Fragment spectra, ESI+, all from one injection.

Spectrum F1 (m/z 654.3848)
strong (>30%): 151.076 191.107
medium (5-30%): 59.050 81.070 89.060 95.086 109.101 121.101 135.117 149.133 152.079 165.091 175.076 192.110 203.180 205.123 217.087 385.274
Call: Formula candidates: C34H56NO11+ (88% of fragment height). Top candidate: [M+NH4]+ of C34H52O11. Fragments with one fitting formula: 151.076 C9H11O2+, 109.101 C8H13+, 95.086 C7H11+, 89.060 C4H9O2+, 81.070 C6H9+. Elutes at 4.2 min.

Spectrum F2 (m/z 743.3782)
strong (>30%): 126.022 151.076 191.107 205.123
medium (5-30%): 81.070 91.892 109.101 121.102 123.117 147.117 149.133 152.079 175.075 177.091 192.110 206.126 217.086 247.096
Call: Fragments with one fitting formula: 151.076 C9H11O2+, 149.133 C11H17+, 123.117 C9H15+, 121.102 C9H13+, 109.101 C8H13+. Elutes at 4.3 min.

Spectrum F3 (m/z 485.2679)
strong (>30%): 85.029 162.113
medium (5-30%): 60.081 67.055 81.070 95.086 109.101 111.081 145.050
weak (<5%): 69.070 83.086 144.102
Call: Fragments with one fitting formula: 162.113 C7H16NO3+, 95.086 C7H11+, 85.029 C4H5O2+, 81.070 C6H9+, 60.081 C3H10N+. Often a marker: 85.029 (the acylcarnitine marker); isomers are possible. Elutes at 4.3 min.

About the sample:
Sample origin: Mus musculus
Acquired on: Q Exactive
Study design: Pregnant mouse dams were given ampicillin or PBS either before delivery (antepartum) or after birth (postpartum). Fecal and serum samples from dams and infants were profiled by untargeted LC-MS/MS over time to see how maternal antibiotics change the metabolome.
Method: C18 positive mode DDA Q Exactive
Material: feces
Study: Maternal Infant Mouse Antibiotics
